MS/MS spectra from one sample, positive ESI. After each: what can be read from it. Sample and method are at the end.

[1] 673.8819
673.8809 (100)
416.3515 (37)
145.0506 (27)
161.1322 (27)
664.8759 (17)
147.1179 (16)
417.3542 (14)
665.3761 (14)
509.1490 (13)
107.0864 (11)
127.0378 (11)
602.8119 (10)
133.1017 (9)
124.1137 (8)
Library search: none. Formula: undetermined. By mass alone: 147.1179 C11H15+, 124.1137 C8H14N+, 107.0864 C8H11+. RT 326 s.

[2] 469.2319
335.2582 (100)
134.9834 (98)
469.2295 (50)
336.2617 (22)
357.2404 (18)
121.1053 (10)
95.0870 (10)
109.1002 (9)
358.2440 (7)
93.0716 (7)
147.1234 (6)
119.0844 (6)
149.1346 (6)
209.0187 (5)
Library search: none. Formula candidates: C22H39NaO7P+, score 0.11. By mass alone: 149.1346 C11H17+, 95.0870 C7H11+, 93.0716 C7H9+. RT 343 s.

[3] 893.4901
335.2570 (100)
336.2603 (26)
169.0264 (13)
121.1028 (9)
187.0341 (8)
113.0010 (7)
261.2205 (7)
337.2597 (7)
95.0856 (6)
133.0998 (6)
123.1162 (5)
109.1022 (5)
Best ion formula, uncertain: C44H79O14P2+. Another ion of the same compound would help confirm this. RT 344 s.

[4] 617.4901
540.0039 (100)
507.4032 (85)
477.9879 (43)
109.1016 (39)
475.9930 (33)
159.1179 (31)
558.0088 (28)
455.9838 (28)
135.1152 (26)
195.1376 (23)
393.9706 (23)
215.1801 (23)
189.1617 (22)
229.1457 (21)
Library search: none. Formula: undetermined. By mass alone: 159.1179 C12H15+. RT 490 s.

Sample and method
Sample origin: Solanum lycopersicum
Acquired on: maXis
This injection: method: maXis QTOF, C18, positive mode; material: petiole
Data set: 3D Nightshade MaXis
Tags: Plant, Metabolomics, Untargeted Metabolomics, Nightshade
